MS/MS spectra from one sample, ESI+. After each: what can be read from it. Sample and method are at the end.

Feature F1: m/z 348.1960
strong (>30%): 72.0811 [C4H10N+] 171.1495 [C9H19N2O+]
medium (5-30%): 199.1449 [C10H19N2O2+] 86.0966 [C5H12N+] 70.0655 [C4H8N+] 150.0587 [C5H12NO2S+] 172.1528 169.1338 [C9H17N2O+] 110.0716 [C5H8N3+] 249.1271 [C10H21N2O3S+]
weak (<5%): 84.0810 [C5H10N+] 129.1027 [C6H13N2O+] 73.0844 120.0811 [C8H10N+] 104.0530 156.0770 244.1659 187.1447 203.1035 55.0547 84.0446 136.0763 200.1484 133.0324 74.0604 217.1369 147.1131 130.0868 56.0500
Best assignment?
Tentatively Val-Val-Met, CSCCC(NC(=O)C(NC(=O)C(N)C(C)C)C(C)C)C(=O)O or a related isomer (C15H29N3O4S, [M+H]+). tR 1.6 min.
Ranked candidates for C15H29N3O4S [M+H]+: Val-Val-Met, CSCCC(NC(=O)C(NC(=O)C(N)C(C)C)C(C)C)C(=O)O (55%); none of these (45%)

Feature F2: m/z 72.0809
strong (>30%): 72.0811 [precursor] 55.0548 [C4H7+]
medium (5-30%): 57.0578
weak (<5%): 56.0581 56.0500
Identity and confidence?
Ion formula C4H10N+; adduct and structure open. May be an in-source fragment. tR 1.7 min.

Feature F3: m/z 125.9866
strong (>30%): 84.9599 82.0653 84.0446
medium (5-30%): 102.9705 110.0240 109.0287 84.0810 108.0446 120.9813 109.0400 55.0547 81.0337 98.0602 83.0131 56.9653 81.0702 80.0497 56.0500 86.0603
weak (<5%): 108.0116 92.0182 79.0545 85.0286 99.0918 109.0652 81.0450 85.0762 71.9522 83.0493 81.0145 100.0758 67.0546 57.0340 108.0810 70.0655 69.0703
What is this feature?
No annotation. tR 1.7 min.

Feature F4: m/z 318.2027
strong (>30%): 159.1130 [C7H15N2O2+] 173.1289 [C8H17N2O2+] 86.0966 [C5H12N+]
medium (5-30%): 72.0811 [C4H10N+] 187.1083 [C8H15N2O3+] 87.0554 [C3H7N2O+] 201.1241 [C9H17N2O3+] 143.1183 [C7H15N2O+] 60.0449 [C2H6NO+] 114.0917 [C6H12NO+] 160.1162 174.1322 132.1024 [C6H14NO2+] 150.0587
weak (<5%): 70.0655 128.1074 118.0866 171.1131 231.1705 104.0530 120.0811 110.0716 188.1117
What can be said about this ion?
Tentatively Ser-Val-Leu, CC(C)CC(NC(=O)C(NC(=O)C(N)CO)C(C)C)C(=O)O or a related isomer (C14H27N3O5, [M+H]+). Class: Carboxylic acids and derivatives. tR 1.8 min.
Ranked candidates for C14H27N3O5 [M+H]+: Ser-Val-Ile, CCC(C)C(NC(=O)C(NC(=O)C(N)CO)C(C)C)C(=O)O (20%); Ser-Val-Leu, CC(C)CC(NC(=O)C(NC(=O)C(N)CO)C(C)C)C(=O)O (15%); Ser-Leu-Val, CC(C)CC(NC(=O)C(N)CO)C(=O)NC(C(=O)O)C(C)C (7%); none of these (58%)

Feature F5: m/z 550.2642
strong (>30%): 304.1044 235.0829 [C10H11N4O3+] 86.0966 [C5H12N+] 322.1150 [C13H16N5O5+] 417.1888 [C19H25N6O5+] 120.0812 [C8H10N+] 70.0655 [C4H8N+] 72.0811 [C4H10N+]
medium (5-30%): 116.0710 [C5H10NO2+] 435.1994 [C19H27N6O6+] 110.0716 [C5H8N3+] 217.0724 [C10H9N4O2+] 305.1081 389.1938 407.2044 [C18H27N6O5+] 136.0763 [C8H10NO+] 418.1921 550.2633 [precursor] 263.1392 [C14H19N2O3+] 84.0446 [C4H6NO+] 236.0868 129.1028 [C6H13N2O+] 171.1132 [C8H15N2O2+] 190.0618 [C9H8N3O2+] 177.1028 [C10H13N2O+] 294.1199 104.0531 193.0728 [C8H9N4O2+] 101.0712 [C4H9N2O+] 189.0777 [C9H9N4O+] 84.0810 [C5H10N+]
weak (<5%): 323.1183 147.0766 [C5H11N2O3+] 187.1084 [C8H15N2O3+] 229.1552 [C11H21N2O3+] 287.0783 [C13H11N4O4+]
Which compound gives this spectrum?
C24H36N7O8+; most likely C24H35N7O8 as [M+H]+. No structure assigned. Class: Polypeptides. tR 1.7 min.

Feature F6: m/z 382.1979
strong (>30%): 86.0966 [C5H12N+] 173.1289 [C8H17N2O2+] 110.0716 [C5H8N3+]
medium (5-30%): 182.0818 [C9H12NO3+] 201.1241 [C9H17N2O3+] 223.1556 120.0812 [C8H10N+] 269.1133 [C12H17N2O5+] 136.0763 [C8H10NO+] 70.0655 [C4H8N+] 72.0811 [C4H10N+] 251.1505 [C11H23O6+] 165.0550 [C9H9O3+] 178.1342 [C10H16N3+] 60.0449 [C2H6NO+] 127.0870 [C6H11N2O+] 87.0999 84.0810 [C5H10N+] 116.0709 [C5H10NO2+] 129.1027 [C6H13N2O+] 382.1939 [precursor]
weak (<5%): 223.1080 [C11H15N2O3+] 155.0818 [C7H11N2O2+] 69.0703 [C5H9+] 138.0667 128.1075 74.0604 102.0552 156.0770 84.0446 174.1324 185.1655 87.0554 270.1172 130.0868 147.1130
Best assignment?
Tentatively Ile-Ser-Tyr, CCC(C)C(N)C(=O)NC(CO)C(=O)NC(Cc1ccc(O)cc1)C(=O)O or a related isomer (C18H27N3O6, [M+H]+). tR 1.8 min.
Ranked candidates for C18H27N3O6 [M+H]+: Ile-Ser-Tyr, CCC(C)C(N)C(=O)NC(CO)C(=O)NC(Cc1ccc(O)cc1)C(=O)O (51%); none of these (49%)

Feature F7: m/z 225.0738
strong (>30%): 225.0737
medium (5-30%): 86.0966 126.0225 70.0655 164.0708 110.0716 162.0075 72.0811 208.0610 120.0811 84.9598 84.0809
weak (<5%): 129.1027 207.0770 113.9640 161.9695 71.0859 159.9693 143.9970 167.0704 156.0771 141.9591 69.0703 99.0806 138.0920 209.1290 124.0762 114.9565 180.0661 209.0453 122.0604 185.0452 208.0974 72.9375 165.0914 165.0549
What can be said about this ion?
Fragments with one fitting formula: 156.0771 C6H10N3O2+, 122.0604 C7H8NO+, 120.0811 C8H10N+, 110.0716 C5H8N3+, 99.0806 C6H11O+, 72.0811 C4H10N+, 71.0859 C5H11+, 70.0655 C4H8N+, 69.0703 C5H9+. Often a marker: 120.0811 (phenylalanine immonium), 110.0716 (histidine immonium), 70.0655 (proline immonium); isomers are possible. tR 1.7 min.

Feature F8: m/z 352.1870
strong (>30%): 86.0966 [C5H12N+]
medium (5-30%): 143.1184 [C7H15N2O+] 182.0818 [C9H12NO3+] 136.0763 [C8H10NO+] 72.0811 [C4H10N+] 171.1131 [C8H15N2O2+] 239.1029 [C11H15N2O4+] 165.0550 [C9H9O3+] 70.0655 [C4H8N+] 176.0744 193.0979 [C10H13N2O2+] 102.0552 [C4H8NO2+] 84.0810 [C5H10N+] 87.0999 110.0716 [C5H8N3+]
weak (<5%): 129.1027 [C6H13N2O+] 241.1161 259.1110 310.1738 69.0703 [C5H9+] 75.0556 [C2H7N2O+] 197.0905 120.0811 130.0867 84.0446 147.1132 159.1130 144.1216 104.0530 183.0851 133.0322 336.1555
Identity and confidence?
Tentatively Gly-Ile-Tyr, CCC(C)C(NC(=O)CN)C(=O)NC(Cc1ccc(O)cc1)C(=O)O or a related isomer (C17H25N3O5, [M+H]+). tR 1.8 min.
Ranked candidates for C17H25N3O5 [M+H]+: Gly-Leu-Tyr, CC(C)CC(NC(=O)CN)C(=O)NC(Cc1ccc(O)cc1)C(=O)O (7%); Gly-Ile-Tyr, CCC(C)C(NC(=O)CN)C(=O)NC(Cc1ccc(O)cc1)C(=O)O (6%); Ile-Gly-Tyr, CCC(C)C(N)C(=O)NCC(=O)NC(Cc1ccc(O)cc1)C(=O)O (6%); Leu-Gly-Tyr, CC(C)CC(N)C(=O)NCC(=O)NC(Cc1ccc(O)cc1)C(=O)O (5%); none of these (76%)

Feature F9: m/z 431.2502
strong (>30%): 86.0966 [C5H12N+] 72.0811 [C4H10N+] 70.0655 [C4H8N+]
medium (5-30%): 215.1393 [C10H19N2O3+] 173.1290 [C8H17N2O2+] 243.1343 [C11H19N2O4+] 201.1242 [C9H17N2O3+] 229.1550 [C11H21N2O3+] 110.0716 [C5H8N3+] 189.1240 [C8H17N2O3+] 134.0817 [C5H12NO3+] 185.1655 [C10H21N2O+] 233.1499 [C10H21N2O4+] 129.1027 [C6H13N2O+] 213.1603 [C11H21N2O2+] 219.1342 [C9H19N2O4+] 157.1338 [C8H17N2O+] 185.1292 [C9H17N2O2+] 143.1183 [C7H15N2O+] 147.1132 [C6H15N2O2+] 118.0866 [C5H12NO2+] 87.0999 130.0868 [C6H12NO2+] 84.0810 [C5H10N+] 102.0551 [C4H8NO2+] 247.1295 [C10H19N2O5+] 84.0446 [C4H6NO+]
weak (<5%): 74.0603 [C3H8NO+] 251.1505 199.1813 [C11H23N2O+] 136.0762 [C8H10NO+] 171.1131 [C8H15N2O2+] 223.1081 [C11H15N2O3+] 148.0609 223.1557 101.0712
Annotation?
Tentatively CCC(C)C(N)C(=O)NC(C)C(=O)NC(C(=O)NC(CCC(=O)O)C(=O)O)C(C)C or a related isomer (C19H34N4O7, [M+H]+). tR 1.7 min.

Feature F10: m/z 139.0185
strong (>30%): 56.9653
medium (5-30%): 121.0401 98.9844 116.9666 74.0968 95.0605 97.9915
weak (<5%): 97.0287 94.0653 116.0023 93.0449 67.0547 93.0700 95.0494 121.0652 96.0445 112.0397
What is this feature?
Reads as inorganic or metal-containing ion. A better scan would help confirm this. tR 1.6 min.

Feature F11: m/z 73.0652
strong (>30%): 55.0548 [C4H7+] 73.0651 [precursor]
medium (5-30%): 57.0578 56.0500 56.0581 53.0028 57.0340 [C3H5O+]
weak (<5%): 53.0391
Which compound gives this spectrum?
C4H9O+; most likely C4H8O as [M+H]+. No structure assigned. tR 1.5 min.
Ranked candidates for C4H8O [M+H]+: 2-methylpropanal, CC(C)C=O (39%); Butanone, CCC(C)=O (11%); none of these (50%)

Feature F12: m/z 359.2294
strong (>30%): 86.0966 [C5H12N+] 72.0811 [C4H10N+] 132.1024 [C6H14NO2+] 118.0866 [C5H12NO2+] 183.1134 [C9H15N2O2+] 196.1452 [C10H18N3O+] 197.1292 [C10H17N2O2+]
medium (5-30%): 201.1241 [C9H17N2O3+] 84.0446 [C4H6NO+] 341.2187 [C16H29N4O4+] 182.1294 [C9H16N3O+] 70.0655 [C4H8N+] 129.1027 [C6H13N2O+] 83.0606 [C4H7N2+] 224.1396 [C11H18N3O2+] 214.1555 [C10H20N3O2+] 129.0663 [C5H9N2O2+] 101.0712 [C4H9N2O+] 200.1401 [C9H18N3O2+] 84.0809 [C5H10N+] 157.0974 [C7H13N2O2+] 102.0551 [C4H8NO2+] 185.1654 [C10H21N2O+] 242.1501 [C11H20N3O3+] 225.1236 [C11H17N2O3+] 210.1243 [C10H16N3O2+] 211.1082 [C10H15N2O3+] 136.0763 [C8H10NO+] 138.0919 [C8H12NO+] 228.1345 [C10H18N3O3+] 120.0812 [C8H10N+]
weak (<5%): 141.0664 [C6H9N2O2+] 87.0999 110.0715 [C5H8N3+] 342.2220 143.1183 [C7H15N2O+]
Best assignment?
Tentatively Gln-Val-Leu, CC(C)CC(NC(=O)C(NC(=O)C(N)CCC(N)=O)C(C)C)C(=O)O or a related isomer (C16H30N4O5, [M+H]+). tR 1.7 min.
Ranked candidates for C16H30N4O5 [M+H]+: Gln-Val-Leu, CC(C)CC(NC(=O)C(NC(=O)C(N)CCC(N)=O)C(C)C)C(=O)O (33%); Gln-Val-Ile, CCC(C)C(NC(=O)C(NC(=O)C(N)CCC(N)=O)C(C)C)C(=O)O (12%); none of these (55%)

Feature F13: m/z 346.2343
strong (>30%): 86.0966 [C5H12N+] 199.1814 [C11H23N2O+]
medium (5-30%): 227.1757 [C12H23N2O2+] 72.0811 [C4H10N+] 70.0655 [C4H8N+] 215.1394 [C10H19N2O3+] 87.1000 187.1447 [C9H19N2O2+]
weak (<5%): 247.1114 233.1499 [C10H21N2O4+] 229.1186 116.0710 200.1848 201.1242 304.1295 120.0660 328.2233 74.0604 102.0552
Best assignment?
Tentatively Leu-Leu-Thr, CC(C)CC(N)C(=O)NC(CC(C)C)C(=O)NC(C(=O)O)C(C)O or a related isomer (C16H31N3O5, [M+H]+). tR 1.5 min.

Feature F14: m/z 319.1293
strong (>30%): 159.1130 70.0655 [C4H8N+] 86.0966 [C5H12N+] 72.0811 [C4H10N+] 173.1289
medium (5-30%): 120.0812 [C8H10N+] 187.1084 [C8H15N2O3+] 110.0716 160.1162 155.0818 [C7H11N2O2+] 238.0866 [C15H12NO2+] 173.0925 [C7H13N2O3+] 87.0555 [C3H7N2O+] 258.1128 [C15H16NO3+] 60.0449 [C2H6NO+] 132.1024 [C6H14NO2+] 114.0917 [C6H12NO+] 129.1027 [C6H13N2O+] 84.0810 [C5H10N+] 196.0765 [C13H10NO+] 201.1242 127.0870 [C6H11N2O+] 319.1295 [precursor] 222.0916 [C15H12NO+] 187.1448 156.0768
weak (<5%): 136.0763 [C8H10NO+] 174.1324 84.0446 [C4H6NO+] 87.1000 266.0812 [C16H12NO3+] 147.1133 220.0758 [C15H10NO+] 74.0603 [C3H8NO+] 277.1300 259.1066
Annotation?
Ion formula C16H19N2O5+; adduct and structure open. A better scan would help confirm this. tR 1.7 min.

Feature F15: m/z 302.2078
strong (>30%): 157.1337 [C8H17N2O+] 86.0966 [C5H12N+]
medium (5-30%): 185.1291 [C9H17N2O2+] 158.1370 72.0811 [C4H10N+] 87.0999
weak (<5%): 70.0655 [C4H8N+] 118.0866 [C5H12NO2+] 186.1325 120.0812 84.0810
Best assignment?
Tentatively Ala-Ile-Val, CCC(C)C(NC(=O)C(C)N)C(=O)NC(C(=O)O)C(C)C or a related isomer (C14H27N3O4, [M+H]+). tR 1.7 min.
Ranked candidates for C14H27N3O4 [M+H]+: Ala-Ile-Val, CCC(C)C(NC(=O)C(C)N)C(=O)NC(C(=O)O)C(C)C (58%); Ala-Leu-Val, CC(C)CC(NC(=O)C(C)N)C(=O)NC(C(=O)O)C(C)C (6%); none of these (36%)

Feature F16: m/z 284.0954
strong (>30%): 284.0953 [precursor] 220.0793 [C12H14NOS+] 266.0848 [C13H16NO3S+]
medium (5-30%): 86.0965 [C5H12N+] 192.0847 [C11H14NS+] 238.0898 [C12H16NO2S+] 116.0709 [C5H10NO2+] 267.0881 221.0828
weak (<5%): 70.0655 [C4H8N+] 139.0508 72.0811 [C4H10N+] 143.1183 110.0715 84.0809 174.0917 187.0997 129.1026 134.0969 150.0553 222.0750 188.0687 120.0811 245.1863 156.0769 268.0797 178.0690
Annotation?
Tentatively O=C(O)C(CCS)NC(Cc1ccccc1)C(=O)O (C13H17NO4S, [M+H]+). tR 1.7 min.
Ranked candidates for C13H17NO4S [M+H]+: O=C(O)C(CCS)NC(Cc1ccccc1)C(=O)O (68%); none of these (32%)

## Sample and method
Organism: Mus musculus
MS platform: Q Exactive
Material: feces
Data set: ApoE hypoxia additional mice for 3D mouse manuscript
